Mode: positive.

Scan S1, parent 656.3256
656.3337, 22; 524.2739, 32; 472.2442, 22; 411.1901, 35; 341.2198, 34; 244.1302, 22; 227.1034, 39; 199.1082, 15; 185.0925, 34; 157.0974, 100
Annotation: Tentatively CCC(C)C(NC(=O)C(CCC(=O)O)NC(=O)C1CCCN1C(=O)C1CCCN1C(=O)C(N)CO)C(=O)NC(CC(N)=O)C(=O)O or a related isomer (C28H45N7O11, [M+H]+). Class: Polypeptides. Confidence 0.50. Observed at 2.5 min.
Peaks: m/z 157.0974 C7H13N2O2+ | m/z 185.0925 C8H13N2O3+ | m/z 199.1082 C9H15N2O3+ | m/z 411.1901 C20H29NO8+• | m/z 472.2442 C25H34N3O6+
Ranked candidates for C28H45N7O11 [M+H]+: CCC(C)C(NC(=O)C(CCC(=O)O)NC(=O)C1CCCN1C(=O)C1CCCN1C(=O)C(N)CO)C(=O)NC(CC(N)=O)C(=O)O, p=0.28 | something else, p=0.72

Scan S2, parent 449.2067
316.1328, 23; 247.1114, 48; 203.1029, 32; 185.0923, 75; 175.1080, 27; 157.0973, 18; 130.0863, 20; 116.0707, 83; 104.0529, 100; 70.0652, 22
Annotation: Tentatively CSCCC(NC(=O)C(NC(=O)C(N)C(C)O)C(C)O)C(=O)N1CCCC1C(=O)O or a related isomer (C18H32N4O7S, [M+H]+). Class: Carboxylic acids and derivatives. Confidence 0.55. Observed at 2.5 min.
Peaks: m/z 70.0652 C4H8N+ | m/z 104.0529 C4H10NS+ | m/z 116.0707 C5H10NO2+ | m/z 130.0863 C6H12NO2+ | m/z 157.0973 C7H13N2O2+ | m/z 175.1080 C7H15N2O3+ | m/z 185.0923 C8H13N2O3+ | m/z 203.1029 C8H15N2O4+ | m/z 247.1114 C10H19N2O3S+ | m/z 316.1328 C13H22N3O4S+
Ranked candidates for C18H32N4O7S [M+H]+: CSCCC(NC(=O)C(NC(=O)C(N)C(C)O)C(C)O)C(=O)N1CCCC1C(=O)O, p=0.55 | something else, p=0.45

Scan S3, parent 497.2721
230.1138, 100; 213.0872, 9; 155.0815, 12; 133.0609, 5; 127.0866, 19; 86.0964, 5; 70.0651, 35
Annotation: Tentatively CCC(C)C(NC(=O)C1CCCN1C(=O)CN)C(=O)N1CCCC1C(=O)NC(CC(N)=O)C(=O)O or a related isomer (C22H36N6O7, [M+H]+). Class: Polypeptides. Confidence 0.52. Observed at 2.6 min.
Peaks: m/z 70.0651 C4H8N+ | m/z 86.0964 C5H12N+ | m/z 127.0866 C6H11N2O+ | m/z 133.0609 C4H9N2O3+ | m/z 155.0815 C7H11N2O2+ | m/z 213.0872 C9H13N2O4+ | m/z 230.1138 C9H16N3O4+
Ranked candidates for C22H36N6O7 [M+H]+: CCC(C)C(NC(=O)C1CCCN1C(=O)CN)C(=O)N1CCCC1C(=O)NC(CC(N)=O)C(=O)O, p=0.20 | CC(C)CC(NC(=O)C1CCCN1C(=O)CN)C(=O)N1CCCC1C(=O)NC(CC(N)=O)C(=O)O (in silico), p=0.06 | something else, p=0.74

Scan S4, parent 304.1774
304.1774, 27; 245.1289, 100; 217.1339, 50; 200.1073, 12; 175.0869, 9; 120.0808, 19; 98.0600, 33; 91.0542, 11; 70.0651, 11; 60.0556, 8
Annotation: Likely N=C(N)NCCCC1NC(=O)C(Cc2ccccc2)NC1=O or a close isomer (C15H21N5O2, [M+H]+). Class: Carboxylic acids and derivatives. Confidence 0.75. Observed at 2.1 min.
Peaks: m/z 70.0651 C4H8N+ | m/z 91.0542 C7H7+ | m/z 98.0600 C5H8NO+ | m/z 120.0808 C8H10N+ | m/z 175.0869 C10H11N2O+ | m/z 200.1073 C13H14NO+ | m/z 217.1339 C13H17N2O+ loss of C2H5N3O | m/z 245.1289 C14H17N2O2+ loss of CH5N3 | m/z 304.1774 C15H22N5O2+ (precursor)
Ranked candidates for C15H21N5O2 [M+H]+: N=C(N)NCCCC1NC(=O)C(Cc2ccccc2)NC1=O, p=0.75 | something else, p=0.25

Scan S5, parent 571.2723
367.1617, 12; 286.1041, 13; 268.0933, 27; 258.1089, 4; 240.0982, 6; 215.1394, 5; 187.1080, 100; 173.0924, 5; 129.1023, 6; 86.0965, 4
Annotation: Ion C24H39N6O10+, likely [M+H]+ of C24H38N6O10; structure open. Confidence 0.81. Observed at 2.5 min.
Peaks: m/z 86.0965 C5H12N+ | m/z 129.1023 C6H13N2O+ | m/z 173.0924 C7H13N2O3+ | m/z 187.1080 C8H15N2O3+ | m/z 215.1394 C10H19N2O3+ | m/z 240.0982 C10H14N3O4+ | m/z 258.1089 C10H16N3O5+ | m/z 268.0933 C11H14N3O5+ | m/z 286.1041 C11H16N3O6+ | m/z 367.1617 C16H23N4O6+

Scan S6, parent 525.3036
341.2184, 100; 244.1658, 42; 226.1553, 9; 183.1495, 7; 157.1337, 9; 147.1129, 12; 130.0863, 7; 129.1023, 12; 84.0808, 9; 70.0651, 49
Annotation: Tentatively NCCCCC(NC(=O)C(CO)NC(=O)C1CCCN1C(=O)C1CCCN1C(=O)C1CCCN1)C(=O)O or a related isomer (C24H40N6O7, [M+H]+). Class: Polypeptides. Confidence 0.50. Observed at 2.5 min.
Peaks: m/z 70.0651 C4H8N+ | m/z 84.0808 C5H10N+ | m/z 129.1023 C6H13N2O+ | m/z 130.0863 C6H12NO2+ | m/z 147.1129 C6H15N2O2+ | m/z 157.1337 C8H17N2O+ | m/z 183.1495 C10H19N2O+ | m/z 226.1553 C11H20N3O2+ | m/z 244.1658 C11H22N3O3+ | m/z 341.2184 C16H29N4O4+

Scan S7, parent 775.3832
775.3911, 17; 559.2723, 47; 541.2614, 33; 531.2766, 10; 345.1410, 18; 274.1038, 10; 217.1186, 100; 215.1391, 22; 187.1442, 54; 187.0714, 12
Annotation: Unassigned. Observed at 2.3 min.

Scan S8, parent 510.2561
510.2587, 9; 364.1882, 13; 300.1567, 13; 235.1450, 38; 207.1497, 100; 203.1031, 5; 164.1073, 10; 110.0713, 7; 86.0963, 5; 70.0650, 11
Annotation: By mass alone: 164.1073 C10H14NO+, 110.0713 C5H8N3+, 86.0963 C5H12N+, 70.0650 C4H8N+. Observed at 2.4 min.

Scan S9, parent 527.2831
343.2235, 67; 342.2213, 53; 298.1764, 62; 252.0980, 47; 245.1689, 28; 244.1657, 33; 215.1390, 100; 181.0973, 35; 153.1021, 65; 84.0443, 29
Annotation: Best ion formula, uncertain: C23H39N6O8+. Confidence 0.56. Observed at 2.2 min.
Peaks: m/z 84.0443 C4H6NO+ | m/z 153.1021 C8H13N2O+ | m/z 181.0973 C9H13N2O2+ | m/z 215.1390 C10H19N2O3+ | m/z 244.1657 C11H22N3O3+ | m/z 252.0980 C11H14N3O4+ | m/z 298.1764 C14H24N3O4+

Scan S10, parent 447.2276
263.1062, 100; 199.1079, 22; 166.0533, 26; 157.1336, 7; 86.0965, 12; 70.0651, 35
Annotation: Reads as magnesium adduct ion (MgC15H36N4O8Na+). Confidence 0.65. Observed at 2.4 min.

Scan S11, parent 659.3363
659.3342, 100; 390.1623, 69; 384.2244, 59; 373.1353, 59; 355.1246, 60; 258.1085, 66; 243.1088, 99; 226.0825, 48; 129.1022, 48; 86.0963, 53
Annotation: Ion C27H47N8O11+, likely [M+H]+ of C27H46N8O11; structure open. Confidence 0.87. Observed at 2.3 min.
Peaks: m/z 86.0963 C5H12N+ | m/z 129.1022 C6H13N2O+ | m/z 226.0825 C9H12N3O4+ | m/z 243.1088 C9H15N4O4+ | m/z 258.1085 C10H16N3O5+ | m/z 373.1353 C14H21N4O8+ | m/z 390.1623 C14H24N5O8+ | m/z 659.3342 C27H47N8O11+ (precursor)
Ranked candidates for C27H46N8O11 [M+H]+: CCC(C)C(N)C(=O)NCC(=O)NC(C(=O)NC(CC(N)=O)C(=O)NC(CCC(N)=O)C(=O)NC(CCC(=O)O)C(=O)O)C(C)C (in silico), p=0.16 | something else, p=0.84

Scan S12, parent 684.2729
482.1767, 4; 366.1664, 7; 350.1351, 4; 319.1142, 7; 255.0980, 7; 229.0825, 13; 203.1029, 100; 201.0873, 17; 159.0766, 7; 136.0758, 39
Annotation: By mass alone: 159.0766 C6H11N2O3+, 136.0758 C8H10NO+. Commonly read as 136.0758 (tyrosine immonium), though other structures fit. Ranked ion formulas (unconfirmed): C29H42N5O14+, score 0.13. Observed at 2.3 min.

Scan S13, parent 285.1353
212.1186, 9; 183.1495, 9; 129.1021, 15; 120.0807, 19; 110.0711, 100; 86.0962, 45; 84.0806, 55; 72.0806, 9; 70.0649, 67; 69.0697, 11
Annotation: Tentatively CYCLO(-HIS-PHE), O=C1NC(Cc2cnc[nH]2)C(=O)NC1Cc1ccccc1 or a related isomer (C15H16N4O2, [M+H]+). Class: Carboxylic acids and derivatives. Confidence 0.61. Observed at 2.2 min.
Peaks: m/z 69.0697 C5H9+ | m/z 70.0649 C4H8N+ | m/z 72.0806 C4H10N+ | m/z 84.0806 C5H10N+ | m/z 86.0962 C5H12N+ | m/z 110.0711 C5H8N3+ | m/z 120.0807 C8H10N+ | m/z 212.1186 C13H14N3+ loss of C2H3NO2
Ranked candidates: CYCLO(-HIS-PHE), O=C1NC(Cc2cnc[nH]2)C(=O)NC1Cc1ccccc1 as [M+H]+, p=0.61 | Phe-his, NC(Cc1ccccc1)C(=O)NC(Cc1cnc[nH]1)C(=O)O as [M+H-H2O]+, p=0.05 | something else, p=0.34

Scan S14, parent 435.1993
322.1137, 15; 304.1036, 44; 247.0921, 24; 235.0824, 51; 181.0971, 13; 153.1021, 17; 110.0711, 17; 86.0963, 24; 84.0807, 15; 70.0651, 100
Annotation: Best ion formula, uncertain: C22H28N4NaO4+. This ion alone may not settle the call. Confidence 0.71. Observed at 2.3 min.
Peaks: m/z 70.0651 C4H8N+ | m/z 84.0807 C5H10N+ | m/z 86.0963 C5H12N+ | m/z 110.0711 C5H8N3+ | m/z 153.1021 C8H13N2O+ | m/z 181.0971 C9H13N2O2+ | m/z 235.0824 C10H11N4O3+ | m/z 247.0921 C10H14N3NaO3+•

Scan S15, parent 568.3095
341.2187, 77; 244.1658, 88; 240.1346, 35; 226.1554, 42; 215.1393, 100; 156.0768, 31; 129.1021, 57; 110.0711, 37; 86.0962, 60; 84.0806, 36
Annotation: Ion C25H42N7O8+, likely [M+H]+ of C25H41N7O8; structure open. Confidence 0.86. Observed at 2.3 min.
Peaks: m/z 84.0806 C5H10N+ | m/z 86.0962 C5H12N+ | m/z 110.0711 C5H8N3+ | m/z 129.1021 C6H13N2O+ | m/z 156.0768 C6H10N3O2+ | m/z 215.1393 C10H19N2O3+ | m/z 226.1554 C11H20N3O2+ | m/z 240.1346 C11H18N3O3+ | m/z 244.1658 C11H22N3O3+ | m/z 341.2187 C16H29N4O4+

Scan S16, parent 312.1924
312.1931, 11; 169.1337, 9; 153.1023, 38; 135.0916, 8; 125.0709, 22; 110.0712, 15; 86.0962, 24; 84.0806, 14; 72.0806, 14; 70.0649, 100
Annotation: Ion C15H26N3O4+, likely [M+H]+ of C15H25N3O4; structure open. Confidence 0.87. Observed at 2.3 min.
Peaks: m/z 70.0649 C4H8N+ | m/z 72.0806 C4H10N+ | m/z 84.0806 C5H10N+ | m/z 86.0962 C5H12N+ | m/z 110.0712 C5H8N3+ | m/z 125.0709 C6H9N2O+ | m/z 135.0916 C8H11N2+ | m/z 153.1023 C8H13N2O+ | m/z 169.1337 C9H17N2O+ | m/z 312.1931 C15H26N3O4+ (precursor)

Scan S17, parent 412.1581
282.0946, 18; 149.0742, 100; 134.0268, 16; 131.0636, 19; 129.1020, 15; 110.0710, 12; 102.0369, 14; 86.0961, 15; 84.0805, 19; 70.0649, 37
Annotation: By mass alone: 129.1020 C6H13N2O+, 110.0710 C5H8N3+, 86.0961 C5H12N+, 84.0805 C5H10N+, 70.0649 C4H8N+. Commonly read as 84.0805 (lysine or pipecolate immonium), 70.0649 (proline immonium), though other structures fit. Observed at 2.3 min.

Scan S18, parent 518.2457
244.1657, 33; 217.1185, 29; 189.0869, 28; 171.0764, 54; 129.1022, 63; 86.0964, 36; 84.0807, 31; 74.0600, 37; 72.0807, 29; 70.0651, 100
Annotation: Ion C21H36N5O10+, likely [M+H]+ of C21H35N5O10; structure open. A better scan would help confirm this. Confidence 0.85. Observed at 2.2 min.
Peaks: m/z 70.0651 C4H8N+ | m/z 72.0807 C4H10N+ | m/z 74.0600 C3H8NO+ | m/z 84.0807 C5H10N+ | m/z 86.0964 C5H12N+ | m/z 129.1022 C6H13N2O+ | m/z 171.0764 C7H11N2O3+ | m/z 189.0869 C7H13N2O4+ | m/z 217.1185 C9H17N2O4+ | m/z 244.1657 C11H22N3O3+
Ranked candidates for C21H35N5O10 [M+H]+: CC(C)C(NC(=O)C1CCC(=O)N1)C(=O)NC(C(=O)NC(CO)C(=O)NC(C(=O)O)C(C)O)C(C)O (in silico), p=0.16 | something else, p=0.84

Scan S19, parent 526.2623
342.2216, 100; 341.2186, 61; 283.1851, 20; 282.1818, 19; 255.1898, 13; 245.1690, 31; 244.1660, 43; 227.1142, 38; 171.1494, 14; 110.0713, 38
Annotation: Tentatively CC(C)CC(NC(=O)CNC(=O)C(N)CCC(=O)O)C(=O)NC(Cc1cnc[nH]1)C(=O)NC(C)C(=O)O or a related isomer (C22H35N7O8, [M+H]+). Confidence 0.51. Observed at 2.1 min.
Peaks: m/z 110.0713 C5H8N3+ | m/z 171.1494 C9H19N2O+ | m/z 227.1142 C9H15N4O3+ | m/z 244.1660 C11H22N3O3+ | m/z 282.1818 C14H24N3O3+ | m/z 341.2186 C16H29N4O4+
Ranked candidates for C22H35N7O8 [M+H]+: CC(C)CC(NC(=O)CNC(=O)C(N)CCC(=O)O)C(=O)NC(Cc1cnc[nH]1)C(=O)NC(C)C(=O)O, p=0.10 | something else, p=0.90

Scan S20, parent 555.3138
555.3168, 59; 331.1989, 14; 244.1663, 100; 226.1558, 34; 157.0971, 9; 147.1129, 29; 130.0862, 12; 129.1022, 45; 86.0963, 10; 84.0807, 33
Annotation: Ion C25H43N6O8+, likely [M+H]+ of C25H42N6O8; structure open. A better scan would help confirm this. Confidence 0.81. Observed at 2.6 min.
Peaks: m/z 84.0807 C5H10N+ | m/z 86.0963 C5H12N+ | m/z 129.1022 C6H13N2O+ | m/z 130.0862 C6H12NO2+ | m/z 147.1129 C6H15N2O2+ | m/z 157.0971 C7H13N2O2+ | m/z 226.1558 C11H20N3O2+ | m/z 244.1663 C11H22N3O3+ | m/z 555.3168 C25H43N6O8+ (precursor)

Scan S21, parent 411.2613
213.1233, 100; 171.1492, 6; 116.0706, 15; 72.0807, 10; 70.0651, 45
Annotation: Likely CC(C)C(N)C(=O)NC(C(=O)N1CCCC1C(=O)N1CCCC1C(=O)O)C(C)C or a close isomer (C20H34N4O5, [M+H]+). Class: Polypeptides. Confidence 0.76. Observed at 2.5 min.
Peaks: m/z 70.0651 C4H8N+ | m/z 72.0807 C4H10N+ | m/z 116.0706 C5H10NO2+ | m/z 171.1492 C9H19N2O+ | m/z 213.1233 C10H17N2O3+
Ranked candidates for C20H34N4O5 [M+H]+: CC(C)C(N)C(=O)NC(C(=O)N1CCCC1C(=O)N1CCCC1C(=O)O)C(C)C, p=0.76 | something else, p=0.24

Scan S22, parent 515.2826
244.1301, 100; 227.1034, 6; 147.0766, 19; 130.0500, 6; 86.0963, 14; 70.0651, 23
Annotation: Tentatively CC(C)CC(N)C(=O)NC(CO)C(=O)N1CCCC1C(=O)NC(C)C(=O)NC(CCC(N)=O)C(=O)O or a related isomer (C22H38N6O8, [M+H]+). Class: Polypeptides. Confidence 0.50. Observed at 2.4 min.
Peaks: m/z 70.0651 C4H8N+ | m/z 86.0963 C5H12N+ | m/z 130.0500 C5H8NO3+ | m/z 147.0766 C5H11N2O3+

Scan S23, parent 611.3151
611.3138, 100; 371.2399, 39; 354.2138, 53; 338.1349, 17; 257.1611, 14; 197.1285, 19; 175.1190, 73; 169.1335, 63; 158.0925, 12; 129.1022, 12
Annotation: By mass alone: 169.1335 C9H17N2O+, 158.0925 C6H12N3O2+, 129.1022 C6H13N2O+. Ranked ion formulas (unconfirmed): C25H47N4O13+, score 0.09. Observed at 2.1 min.

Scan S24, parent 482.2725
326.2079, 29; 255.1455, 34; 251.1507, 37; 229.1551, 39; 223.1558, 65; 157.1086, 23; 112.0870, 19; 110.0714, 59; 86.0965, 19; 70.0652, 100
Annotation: Ion C21H36N7O6+, likely [M+H]+ of C21H35N7O6; structure open. Class: Polypeptides. A better scan would help confirm this. Confidence 0.77. Observed at 2.3 min.
Peaks: m/z 70.0652 C4H8N+ | m/z 86.0965 C5H12N+ | m/z 110.0714 C5H8N3+ | m/z 112.0870 C5H10N3+ | m/z 157.1086 C6H13N4O+ | m/z 223.1558 C11H19N4O+ | m/z 229.1551 C11H21N2O3+ | m/z 251.1507 C12H19N4O2+ | m/z 255.1455 C11H19N4O3+ | m/z 326.2079 C16H28N3O4+

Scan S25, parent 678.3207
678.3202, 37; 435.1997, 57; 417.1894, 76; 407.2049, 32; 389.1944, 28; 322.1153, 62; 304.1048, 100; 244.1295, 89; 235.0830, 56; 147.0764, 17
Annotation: Best ion formula, uncertain: C29H44N9O10+. Class: Polypeptides. Confidence 0.85. Observed at 2.3 min.
Peaks: m/z 147.0764 C5H11N2O3+ | m/z 235.0830 C10H11N4O3+ | m/z 678.3202 C29H44N9O10+ (precursor)

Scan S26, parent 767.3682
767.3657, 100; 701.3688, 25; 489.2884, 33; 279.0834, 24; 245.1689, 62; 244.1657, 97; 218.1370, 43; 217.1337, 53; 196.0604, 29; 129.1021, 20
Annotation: By mass alone: 129.1021 C6H13N2O+. Observed at 2.5 min.

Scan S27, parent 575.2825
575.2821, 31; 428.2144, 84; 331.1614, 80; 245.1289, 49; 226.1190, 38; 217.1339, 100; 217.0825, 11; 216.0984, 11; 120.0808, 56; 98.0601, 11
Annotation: Likely NC(=O)CCC(NC(=O)C1CCCN1C(=O)C1CCCN1C(=O)C(N)Cc1ccccc1)C(=O)NC(CO)C(=O)O or a close isomer (C27H38N6O8, [M+H]+). Class: Polypeptides. Confidence 0.79. Observed at 2.6 min.
Peaks: m/z 98.0601 C5H8NO+ | m/z 120.0808 C8H10N+ | m/z 216.0984 C8H14N3O4+ | m/z 217.1339 C13H17N2O+ | m/z 226.1190 C10H16N3O3+ | m/z 245.1289 C14H17N2O2+ | m/z 331.1614 C13H23N4O6+ | m/z 428.2144 C18H30N5O7+ | m/z 575.2821 C27H39N6O8+ (precursor)
Ranked candidates for C27H38N6O8 [M+H]+: NC(=O)CCC(NC(=O)C1CCCN1C(=O)C1CCCN1C(=O)C(N)Cc1ccccc1)C(=O)NC(CO)C(=O)O, p=0.79 | something else, p=0.21

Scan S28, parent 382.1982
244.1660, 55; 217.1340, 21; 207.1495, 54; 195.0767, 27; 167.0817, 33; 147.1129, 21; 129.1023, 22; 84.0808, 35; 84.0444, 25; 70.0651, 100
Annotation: Best ion formula, uncertain: C18H28N3O6+. This ion alone may not settle the call. Confidence 0.57. Observed at 2.6 min.
Peaks: m/z 70.0651 C4H8N+ | m/z 84.0444 C4H6NO+ | m/z 84.0808 C5H10N+ | m/z 129.1023 C6H13N2O+ | m/z 147.1129 C6H15N2O2+ | m/z 167.0817 C8H11N2O2+ | m/z 195.0767 C9H11N2O3+ | m/z 207.1495 C12H19N2O+ | m/z 217.1340 C13H17N2O+ | m/z 244.1660 C11H22N3O3+

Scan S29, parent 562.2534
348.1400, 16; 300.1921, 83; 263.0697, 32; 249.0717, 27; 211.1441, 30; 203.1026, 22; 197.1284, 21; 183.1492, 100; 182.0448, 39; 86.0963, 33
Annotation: Ion C23H40N5O9S+, likely [M+H]+ of C23H39N5O9S; structure open. Confidence 0.82. Observed at 2.4 min.
Peaks: m/z 86.0963 C5H12N+ | m/z 182.0448 C8H8NO4+ | m/z 183.1492 C10H19N2O+ | m/z 197.1284 C10H17N2O2+ | m/z 203.1026 C8H15N2O4+ | m/z 211.1441 C11H19N2O2+ | m/z 249.0717 C8H13N2O7+ | m/z 300.1921 C14H26N3O4+ | m/z 348.1400 C13H22N3O8+

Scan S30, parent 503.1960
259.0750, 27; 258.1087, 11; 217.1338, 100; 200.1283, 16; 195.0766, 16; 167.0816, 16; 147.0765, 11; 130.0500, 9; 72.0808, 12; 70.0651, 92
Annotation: By mass alone: 167.0816 C8H11N2O2+, 147.0765 C5H11N2O3+, 130.0500 C5H8NO3+, 72.0808 C4H10N+, 70.0651 C4H8N+. Commonly read as 70.0651 (proline immonium), though other structures fit. Observed at 2.6 min.

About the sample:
Organism: Escherichia coli
Acquired on: Orbitrap ID-X
Preparation in this study: Culture extracts made by butanol extraction, XAD resin adsorption or methanol pellet extraction; non-targeted LC-MS/MS on an Orbitrap ID-X.
Medium: LB
Extract: XAD resin
Method: Orbitrap ID-X LC-MS/MS
Project: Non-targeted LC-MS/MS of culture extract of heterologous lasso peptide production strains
